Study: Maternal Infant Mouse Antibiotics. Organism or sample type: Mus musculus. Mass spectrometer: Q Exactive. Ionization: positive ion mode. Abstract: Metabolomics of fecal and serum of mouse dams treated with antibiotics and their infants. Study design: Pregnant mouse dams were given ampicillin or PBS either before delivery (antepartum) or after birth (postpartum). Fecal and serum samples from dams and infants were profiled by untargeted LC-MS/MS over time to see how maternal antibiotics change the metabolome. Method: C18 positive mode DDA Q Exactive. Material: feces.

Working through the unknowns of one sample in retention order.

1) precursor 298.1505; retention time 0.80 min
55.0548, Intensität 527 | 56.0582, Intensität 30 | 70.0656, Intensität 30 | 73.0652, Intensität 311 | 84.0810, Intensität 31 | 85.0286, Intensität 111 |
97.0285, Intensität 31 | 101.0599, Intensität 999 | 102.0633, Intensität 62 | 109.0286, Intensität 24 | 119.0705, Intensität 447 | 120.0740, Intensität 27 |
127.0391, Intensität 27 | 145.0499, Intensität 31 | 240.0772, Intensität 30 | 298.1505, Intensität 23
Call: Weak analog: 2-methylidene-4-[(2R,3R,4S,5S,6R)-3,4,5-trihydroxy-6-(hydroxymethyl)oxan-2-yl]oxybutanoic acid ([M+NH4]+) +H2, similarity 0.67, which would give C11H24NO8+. Formula candidates: C11H24NO8+ (78% of fragment height). Small ions: 119.0705 C5H11O3+, 101.0599 C5H9O2+, 85.0286 C4H5O2+, 73.0652 C4H9O+, 55.0548 C4H7+.

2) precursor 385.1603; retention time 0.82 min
70.0655, Intensität 726 = C4H8N+ | 90.0551, Intensität 152 = C3H8NO2+ | 116.0709, Intensität 164 = C5H10NO2+ | 120.0810, Intensität 890 = C8H10N+ | 121.0844, Intensität 144 | 136.0620, Intensität 132 |
154.0504, Intensität 308 = C7H8NO3+ | 158.0926, Intensität 203 | 198.0916, Intensität 222 = C13H12NO+ | 215.1397, Intensität 371 = C10H19N2O3+ | 222.1233, Intensität 148 | 223.1082, Intensität 226 = C11H15N2O3+ |
252.0732, Intensität 334 | 301.1188, Intensität 999 = C16H17N2O4+ | 302.1227, Intensität 194 | 331.1293, Intensität 142 = C17H19N2O5+ | 349.1398, Intensität 239 = C17H21N2O6+ | 367.1482, Intensität 134
Call: Tentative composition C17H25N2O8+.
Chance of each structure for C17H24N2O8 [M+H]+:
O=C(O)CNC(=O)C(Cc1ccccc1)NCC1(O)OC(CO)C(O)C1O (in silico) 6%
O=C(O)CNC(=O)C(Cc1ccccc1)NCC(=O)C(O)C(O)C(O)CO (in silico) 4%
something else 90%

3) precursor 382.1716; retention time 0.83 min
72.0448, Intensität 37 | 85.0287, Intensität 33 | 90.0551, Intensität 527 = C3H8NO2+ | 98.0239, Intensität 20 | 116.0344, Intensität 78 = C4H6NO3+ | 124.0759, Intensität 33 |
184.0971, Intensität 137 = C9H14NO3+ | 202.1076, Intensität 247 = C9H16NO4+ | 203.1111, Intensität 26 | 206.0449, Intensität 40 | 220.1183, Intensität 999 = C9H18NO5+ | 221.1219, Intensität 97 |
252.0731, Intensität 87
Call: [M+H]+ of C15H27NO10; a weak lead is CC(C)(COC1OC(CO)C(O)C(O)C1O)C(O)C(=O)NCCC(=O)O or something close to it. Likely class: Fatty Acyls.
Chance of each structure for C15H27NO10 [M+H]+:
CC(C)(COC1OC(CO)C(O)C(O)C1O)C(O)C(=O)NCCC(=O)O 23%
something else 77%

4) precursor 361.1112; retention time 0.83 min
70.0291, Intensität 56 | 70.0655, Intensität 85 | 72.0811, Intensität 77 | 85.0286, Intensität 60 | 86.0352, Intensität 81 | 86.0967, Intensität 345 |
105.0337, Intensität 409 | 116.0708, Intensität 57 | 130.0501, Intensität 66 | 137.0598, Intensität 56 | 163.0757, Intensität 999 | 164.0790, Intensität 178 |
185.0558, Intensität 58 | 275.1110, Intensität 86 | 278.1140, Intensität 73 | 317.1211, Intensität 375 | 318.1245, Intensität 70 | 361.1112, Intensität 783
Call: Neutral losses: CO2 to 317.1211. Small ions: 130.0501 C5H8NO3+, 116.0708 C5H10NO2+, 86.0967 C5H12N+, 85.0286 C4H5O2+, 72.0811 C4H10N+, 70.0655 C4H8N+, 70.0291 C3H4NO+. Possible markers: 86.0967 (leucine or isoleucine immonium).

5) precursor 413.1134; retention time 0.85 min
70.0656, Intensität 186 = C4H8N+ | 84.0446, Intensität 234 = C4H6NO+ | 122.0715, Intensität 403 = C6H8N3+ | 130.0502, Intensität 576 = C5H8NO3+ | 130.0654, Intensität 791 = C9H8N+ | 132.0809, Intensität 179 = C9H10N+ |
147.0767, Intensität 537 = C5H11N2O3+ | 157.0764, Intensität 533 = C10H9N2+ | 159.0919, Intensität 999 = C10H11N2+ | 170.0602, Intensität 517 | 187.1079, Intensität 144 = C8H15N2O3+ | 299.1028, Intensität 327 |
300.1061, Intensität 104 | 314.1139, Intensität 149 = C16H16N3O4+ | 316.1298, Intensität 274 = C16H18N3O4+ | 331.1424, Intensität 925 | 332.1444, Intensität 253 | 333.1569, Intensität 255 = C16H21N4O4+
Call: Ion C16H21N4O7S+, likely [M+H]+ of C16H20N4O7S; structure open. Likely class: Carboxylic acids and derivatives.
Chance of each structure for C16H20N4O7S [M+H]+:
NC(=O)CCC(NC(=O)C(Cc1c[nH]c2ccccc12)NS(=O)(=O)O)C(=O)O (in silico) 15%
NC(=O)CCC(NC(=O)C(N)Cc1cn(S(=O)(=O)O)c2ccccc12)C(=O)O (in silico) 3%
something else 82%

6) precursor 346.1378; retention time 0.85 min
70.0656, Intensität 139 = C4H8N+ | 72.0812, Intensität 232 = C4H10N+ | 84.0809, Intensität 88 = C5H10N+ | 85.0286, Intensität 58 = C4H5O2+ | 86.0967, Intensität 290 = C5H12N+ | 116.0707, Intensität 83 = C5H10NO2+ |
125.0599, Intensität 88 = C7H9O2+ | 149.0600, Intensität 162 = C9H9O2+ | 155.0704, Intensität 101 = C8H11O3+ | 169.0498, Intensität 231 = C8H9O4+ | 183.0654, Intensität 320 = C9H11O4+ | 201.1237, Intensität 169 = C9H17N2O3+ |
215.1394, Intensität 58 = C10H19N2O3+ | 225.0762, Intensität 429 = C11H13O5+ | 231.0743, Intensität 305 = C10H12N2NaO3+ | 249.0849, Intensität 576 = C10H14N2NaO4+ | 281.1498, Intensität 103 = C14H21N2O4+ | 346.1378, Intensität 999 = precursor
Call: Ion C15H21N3NaO5+, likely [M+Na]+ of C15H21N3O5; structure open. This ion alone may not settle the call.

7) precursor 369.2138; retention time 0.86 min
70.0655, Intensität 419 = C4H8N+ | 84.0447, Intensität 45 = C4H6NO+ | 84.0811, Intensität 28 | 110.0715, Intensität 37 | 116.0708, Intensität 999 = C5H10NO2+ | 117.0742, Intensität 48 |
162.0553, Intensität 159 = C9H8NO2+ | 177.0548, Intensität 32 | 181.0973, Intensität 275 = C9H13N2O2+ | 182.1014, Intensität 26 | 190.0501, Intensität 43 = C10H8NO3+ | 206.0452, Intensität 31 |
208.0607, Intensität 30 | 209.0925, Intensität 224 = C10H13N2O3+ | 210.0957, Intensität 34 | 224.1032, Intensität 51 = C10H14N3O3+ | 252.0980, Intensität 24 | 324.1565, Intensität 26
Call: Tentative composition C17H29N4O5+.

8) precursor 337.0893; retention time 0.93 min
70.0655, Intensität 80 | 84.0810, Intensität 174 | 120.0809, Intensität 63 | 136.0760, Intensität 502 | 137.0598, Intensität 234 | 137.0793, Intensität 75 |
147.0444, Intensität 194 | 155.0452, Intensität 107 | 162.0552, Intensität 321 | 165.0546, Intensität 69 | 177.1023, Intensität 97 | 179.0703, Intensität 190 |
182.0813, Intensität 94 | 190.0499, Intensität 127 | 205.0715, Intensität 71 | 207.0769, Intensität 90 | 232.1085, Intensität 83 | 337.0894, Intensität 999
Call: Formula candidates: C12H21N2O5S2+ (88% of fragment height). Small ions: 155.0452 C6H7N2O3+, 136.0760 C8H10NO+, 120.0809 C8H10N+, 84.0810 C5H10N+, 70.0655 C4H8N+. Possible markers: 136.0760 (tyrosine immonium), 84.0810 (lysine or pipecolate immonium), 70.0655 (proline immonium).

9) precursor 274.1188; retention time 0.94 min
70.0655, Intensität 158 = C4H8N+ | 72.0812, Intensität 706 = C4H10N+ | 84.0447, Intensität 94 = C4H6NO+ | 84.0810, Intensität 210 = C5H10N+ | 86.0966, Intensität 150 | 110.0714, Intensität 821 = C5H8N3+ |
114.0374, Intensität 101 | 116.0709, Intensität 276 = C5H10NO2+ | 118.0864, Intensität 114 | 129.1025, Intensität 999 | 130.0502, Intensität 134 = C5H8NO3+ | 156.0770, Intensität 531 = C6H10N3O2+ |
157.0975, Intensität 258 | 169.0611, Intensität 169 = C7H9N2O3+ | 172.0972, Intensität 185 | 228.1132, Intensität 116 = C13H14N3O+ | 229.1558, Intensität 107 | 274.1188, Intensität 214 = precursor
Call: Tentative composition C14H16N3O3+.
Chance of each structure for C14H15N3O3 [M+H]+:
O=C(Cc1ccccc1)NC(Cc1cnc[nH]1)C(=O)O 22%
something else 78%

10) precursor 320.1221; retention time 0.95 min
72.0811, Intensität 54 = C4H10N+ | 84.0810, Intensität 331 = C5H10N+ | 86.0965, Intensität 54 = C5H12N+ | 116.0707, Intensität 53 = C5H10NO2+ | 129.1024, Intensität 448 = C6H13N2O+ | 130.0863, Intensität 45 = C6H12NO2+ |
130.1055, Intensität 35 | 138.0527, Intensität 180 = C5H9NNaO2+ | 144.0657, Intensität 52 = C6H10NO3+ | 146.0602, Intensität 262 = C9H8NO+ | 147.1128, Intensität 55 = C6H15N2O2+ | 174.0554, Intensität 36 = C10H8NO2+ |
202.1267, Intensität 40 | 211.0865, Intensität 46 | 223.0693, Intensität 283 = C8H12N2NaO4+ | 301.1188, Intensität 56 | 302.1507, Intensität 49 | 320.1221, Intensität 999 = precursor
Call: Ion C13H19N3NaO5+, likely [M+Na]+ of C13H19N3O5; structure open. This ion alone may not settle the call.

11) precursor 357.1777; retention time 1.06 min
70.0656, Intensität 186 = C4H8N+ | 84.0447, Intensität 214 = C4H6NO+ | 85.0286, Intensität 111 = C4H5O2+ | 86.0967, Intensität 273 = C5H12N+ | 101.0712, Intensität 210 = C4H9N2O+ | 102.0551, Intensität 197 = C4H8NO2+ |
116.0709, Intensität 213 = C5H10NO2+ | 130.0501, Intensität 452 = C5H8NO3+ | 141.1025, Intensität 388 = C7H13N2O+ | 147.0767, Intensität 505 = C5H11N2O3+ | 162.0552, Intensität 145 = C9H8NO2+ | 169.0974, Intensität 80 = C8H13N2O2+ |
178.0727, Intensität 106 | 211.1080, Intensität 999 = C10H15N2O3+ | 212.1114, Intensität 118 | 224.0785, Intensität 136 | 228.1348, Intensität 178 = C10H18N3O3+ | 242.1507, Intensität 121 = C11H20N3O3+
Call: Tentative composition C15H25N4O6+. This spectrum alone may not be enough to confirm it.

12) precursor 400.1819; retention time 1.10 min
72.0811, Intensität 931 | 85.0286, Intensität 532 = C4H5O2+ | 86.0967, Intensität 473 | 88.0394, Intensität 165 | 97.0287, Intensität 179 = C5H5O2+ | 98.9844, Intensität 473 |
99.0442, Intensität 160 = C5H7O2+ | 103.0392, Intensität 640 = C4H7O3+ | 109.0287, Intensität 153 = C6H5O2+ | 118.0864, Intensität 313 | 127.0391, Intensität 770 = C6H7O3+ | 145.0496, Intensität 501 = C6H9O4+ |
155.0107, Intensität 999 | 163.0603, Intensität 292 = C6H11O5+ | 209.0562, Intensität 156 | 227.0662, Intensität 167 | 229.0476, Intensität 152 | 315.1345, Intensität 276
Call: Tentative composition C15H30NO11+.

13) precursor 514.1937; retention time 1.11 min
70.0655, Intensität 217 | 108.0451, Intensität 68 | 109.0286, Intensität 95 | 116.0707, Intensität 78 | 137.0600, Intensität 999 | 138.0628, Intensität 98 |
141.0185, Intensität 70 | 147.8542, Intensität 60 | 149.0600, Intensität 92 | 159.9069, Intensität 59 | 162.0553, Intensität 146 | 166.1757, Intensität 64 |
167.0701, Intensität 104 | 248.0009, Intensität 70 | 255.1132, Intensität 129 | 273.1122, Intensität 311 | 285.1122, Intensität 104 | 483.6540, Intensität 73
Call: Small ions: 141.0185 C6H5O4+, 137.0600 C8H9O2+, 116.0707 C5H10NO2+, 109.0286 C6H5O2+, 108.0451 C6H6NO+, 70.0655 C4H8N+. Possible markers: 70.0655 (proline immonium).

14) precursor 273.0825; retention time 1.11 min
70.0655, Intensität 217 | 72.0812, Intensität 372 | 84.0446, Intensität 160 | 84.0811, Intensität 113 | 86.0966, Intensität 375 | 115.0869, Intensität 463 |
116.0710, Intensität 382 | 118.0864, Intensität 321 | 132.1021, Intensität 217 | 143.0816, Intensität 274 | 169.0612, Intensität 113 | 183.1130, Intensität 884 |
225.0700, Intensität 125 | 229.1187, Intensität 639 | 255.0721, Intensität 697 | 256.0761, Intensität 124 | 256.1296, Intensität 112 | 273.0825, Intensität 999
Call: Neutral losses: H2O to 255.0721. Small ions: 169.0612 C7H9N2O3+, 143.0816 C6H11N2O2+, 118.0864 C5H12NO2+, 116.0710 C5H10NO2+, 115.0869 C5H11N2O+, 84.0446 C4H6NO+, 72.0812 C4H10N+, 70.0655 C4H8N+. Possible markers: 84.0446 (glutamate or glutamine fragment), 70.0655 (proline immonium).

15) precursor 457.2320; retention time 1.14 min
70.0656, Intensität 689 = C4H8N+ | 71.0688, Intensität 82 | 72.0812, Intensität 308 = C4H10N+ | 84.0447, Intensität 218 = C4H6NO+ | 86.0966, Intensität 284 = C5H12N+ | 116.0708, Intensität 364 = C5H10NO2+ |
118.0865, Intensität 365 = C5H12NO2+ | 127.0869, Intensität 89 = C6H11N2O+ | 183.1131, Intensität 999 = C9H15N2O2+ | 184.1163, Intensität 120 | 197.0928, Intensität 214 = C9H13N2O3+ | 198.0954, Intensität 75 |
203.1027, Intensität 400 = C8H15N2O4+ | 204.1062, Intensität 77 | 227.0798, Intensität 77 | 229.1188, Intensität 918 = C10H17N2O4+ | 229.1552, Intensität 194 = C11H21N2O3+ | 230.1218, Intensität 123
Call: Tentative composition C20H33N4O8+.

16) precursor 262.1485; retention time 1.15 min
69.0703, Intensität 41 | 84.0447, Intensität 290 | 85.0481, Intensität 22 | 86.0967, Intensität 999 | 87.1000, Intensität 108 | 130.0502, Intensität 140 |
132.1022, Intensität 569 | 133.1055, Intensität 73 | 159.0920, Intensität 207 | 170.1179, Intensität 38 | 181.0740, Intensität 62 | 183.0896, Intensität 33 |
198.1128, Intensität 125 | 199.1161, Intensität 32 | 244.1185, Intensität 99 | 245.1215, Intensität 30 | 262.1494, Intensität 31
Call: [M+H]+ of C11H20N2O5; a weak lead is gamma-Glutamylleucine, CC(C)CC(NC(=O)CCC(N)C(=O)O)C(=O)O or something close to it. Likely class: Carboxylic acids and derivatives. The selected precursor is its M+1 isotope peak.

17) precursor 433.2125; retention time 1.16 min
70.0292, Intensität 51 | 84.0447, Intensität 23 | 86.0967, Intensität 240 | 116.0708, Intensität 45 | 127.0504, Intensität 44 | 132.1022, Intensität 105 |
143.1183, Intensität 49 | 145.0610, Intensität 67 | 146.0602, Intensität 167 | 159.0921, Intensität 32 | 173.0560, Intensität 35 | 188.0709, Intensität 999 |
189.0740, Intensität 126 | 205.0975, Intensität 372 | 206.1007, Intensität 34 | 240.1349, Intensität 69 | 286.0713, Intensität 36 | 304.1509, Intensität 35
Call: Formula candidates: C18H33N4O6S+ (97% of fragment height). Small ions: 145.0610 C5H9N2O3+, 132.1022 C6H14NO2+, 86.0967 C5H12N+, 70.0292 C3H4NO+. Possible markers: 86.0967 (leucine or isoleucine immonium).

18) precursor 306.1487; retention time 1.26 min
84.0447, Intensität 193 = C4H6NO+ | 84.0810, Intensität 285 = C5H10N+ | 85.0286, Intensität 101 = C4H5O2+ | 86.0967, Intensität 106 = C5H12N+ | 100.0759, Intensität 999 = C5H10NO+ | 101.0793, Intensität 81 |
116.0708, Intensität 116 = C5H10NO2+ | 132.1021, Intensität 90 = C6H14NO2+ | 146.0814, Intensität 668 = C6H12NO3+ | 150.0587, Intensität 255 = C5H12NO2S+ | 167.0818, Intensität 406 = C8H11N2O2+ | 213.0874, Intensität 212 = C9H13N2O4+ |
215.0854, Intensität 88 = C9H15N2O2S+ | 215.1394, Intensität 201 = C10H19N2O3+ | 243.1710, Intensität 169 = C12H23N2O3+ | 259.1657, Intensität 223 = C12H23N2O4+ | 261.0908, Intensität 384 = C10H17N2O4S+ | 287.1606, Intensität 83
Call: Tentative composition C12H24N3O4S+.

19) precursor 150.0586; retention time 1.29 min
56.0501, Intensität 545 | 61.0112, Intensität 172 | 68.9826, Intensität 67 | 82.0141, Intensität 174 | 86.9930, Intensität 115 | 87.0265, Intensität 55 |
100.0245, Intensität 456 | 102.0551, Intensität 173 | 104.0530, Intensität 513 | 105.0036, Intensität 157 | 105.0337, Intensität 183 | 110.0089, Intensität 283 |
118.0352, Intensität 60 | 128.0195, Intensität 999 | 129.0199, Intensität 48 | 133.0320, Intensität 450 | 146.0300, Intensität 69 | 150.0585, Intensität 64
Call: Ion formula C5H12NO2S+; adduct and structure open. Possibly formed in the source. Much of the strong signal is not assigned to this ion.

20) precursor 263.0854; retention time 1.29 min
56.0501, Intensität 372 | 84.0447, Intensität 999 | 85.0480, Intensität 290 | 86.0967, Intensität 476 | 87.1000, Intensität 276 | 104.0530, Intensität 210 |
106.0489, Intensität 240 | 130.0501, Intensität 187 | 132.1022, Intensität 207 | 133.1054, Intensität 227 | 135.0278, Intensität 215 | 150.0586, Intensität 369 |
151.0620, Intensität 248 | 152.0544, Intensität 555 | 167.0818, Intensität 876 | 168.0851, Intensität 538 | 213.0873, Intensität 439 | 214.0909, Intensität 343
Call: Small ions: 151.0620 C6H7N4O+, 84.0447 C4H6NO+, 56.0501 C3H6N+. Possible markers: 84.0447 (glutamate or glutamine fragment).

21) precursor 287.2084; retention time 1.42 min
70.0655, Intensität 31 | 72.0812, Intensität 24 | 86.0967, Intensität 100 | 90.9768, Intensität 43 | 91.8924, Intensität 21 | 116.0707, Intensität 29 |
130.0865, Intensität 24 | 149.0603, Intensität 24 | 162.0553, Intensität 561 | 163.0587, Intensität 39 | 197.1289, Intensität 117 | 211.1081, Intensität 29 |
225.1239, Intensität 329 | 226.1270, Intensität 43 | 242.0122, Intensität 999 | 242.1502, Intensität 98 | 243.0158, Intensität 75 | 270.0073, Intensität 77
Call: Tentative composition C13H27N4O3+. A better scan would help confirm this. Much of the strong signal is not assigned to this ion.

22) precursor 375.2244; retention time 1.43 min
60.0449, Intensität 177 = C2H6NO+ | 70.0656, Intensität 117 = C4H8N+ | 72.0811, Intensität 115 = C4H10N+ | 84.0446, Intensität 91 = C4H6NO+ | 86.0966, Intensität 367 = C5H12N+ | 88.0395, Intensität 177 = C3H6NO2+ |
102.0551, Intensität 142 = C4H8NO2+ | 106.0501, Intensität 999 = C3H8NO3+ | 129.0661, Intensität 112 = C5H9N2O2+ | 130.0500, Intensität 127 = C5H8NO3+ | 158.0449, Intensität 115 = C6H8NO4+ | 178.0502, Intensität 129 = C9H8NO3+ |
182.0453, Intensität 103 = C8H8NO4+ | 197.1289, Intensität 377 = C10H17N2O2+ | 199.0718, Intensität 95 = C8H11N2O4+ | 215.1395, Intensität 224 = C10H19N2O3+ | 217.0825, Intensität 169 = C8H13N2O5+ | 245.0771, Intensität 185 = C9H13N2O6+
Call: Tentative composition C16H31N4O6+. This spectrum alone may not be enough to confirm it.

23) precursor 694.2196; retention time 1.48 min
81.0337, Intensität 97 = C5H5O+ | 91.8922, Intensität 49 | 109.0286, Intensität 999 = C6H5O2+ | 110.0319, Intensität 79 | 126.0552, Intensität 44 = C6H8NO2+ | 162.0553, Intensität 157 = C9H8NO2+ |
180.2063, Intensität 32 | 190.0503, Intensität 63 = C10H8NO3+ | 208.0607, Intensität 96 = C10H10NO4+ | 270.0764, Intensität 244 = C15H12NO4+ | 292.7385, Intensität 33 | 298.0562, Intensität 36 |
298.0713, Intensität 131 = C16H12NO5+ | 299.0748, Intensität 46 | 316.0818, Intensität 136 = C16H14NO6+ | 404.3032, Intensität 35 | 459.9003, Intensität 33 | 590.3499, Intensität 36
Call: Tentative composition C28H40NO19+. This ion alone may not settle the call.

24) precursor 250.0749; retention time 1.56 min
56.0501, Intensität 436 = C3H6N+ | 61.0112, Intensität 202 = C2H5S+ | 73.0288, Intensität 39 | 101.0235, Intensität 280 = C4H5O3+ from *C(=O)CCC(=O)O | 104.0530, Intensität 999 = C4H10NS+ | 106.0489, Intensität 36 |
126.0553, Intensität 53 = C6H8NO2+ | 133.0320, Intensität 227 = C5H9O2S+ from *C(CCSC)C(=O)O | 138.0554, Intensität 68 = C7H8NO2+ | 150.0586, Intensität 228 = C5H12NO2S+ from *NC(CCSC)C(=O)O | 156.0658, Intensität 67 = C7H10NO3+ | 184.0607, Intensität 209 = C8H10NO4+ |
185.0645, Intensität 29 | 186.0587, Intensität 34 | 202.0714, Intensität 135 = C8H12NO5+ | 204.0695, Intensität 132 = C8H14NO3S+ | 206.0931, Intensität 53 | 232.0642, Intensität 38
Call: [M+H]+ of C9H15NO5S, probably N-succinyl methionine, CSCCC(NC(=O)CCC(=O)O)C(=O)O. Likely class: Carboxylic acids and derivatives.
Chance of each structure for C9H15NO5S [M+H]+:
N-succinyl methionine, CSCCC(NC(=O)CCC(=O)O)C(=O)O 76%
something else 24%

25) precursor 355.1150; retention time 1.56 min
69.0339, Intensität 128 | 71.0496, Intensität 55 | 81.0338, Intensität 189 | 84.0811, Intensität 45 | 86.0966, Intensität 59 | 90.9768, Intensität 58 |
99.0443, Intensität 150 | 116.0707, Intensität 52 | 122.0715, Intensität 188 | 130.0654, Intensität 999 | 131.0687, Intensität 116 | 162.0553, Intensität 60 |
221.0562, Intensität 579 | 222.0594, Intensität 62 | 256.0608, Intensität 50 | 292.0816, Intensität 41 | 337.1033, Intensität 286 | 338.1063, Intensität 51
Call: Formula candidates: C15H19N2O8+ (76% of fragment height). Small ions: 130.0654 C9H8N+, 122.0715 C6H8N3+, 116.0707 C5H10NO2+, 99.0443 C5H7O2+, 86.0966 C5H12N+, 81.0338 C5H5O+, 71.0496 C4H7O+, 69.0339 C4H5O+. Possible markers: 130.0654 (indole methylene).
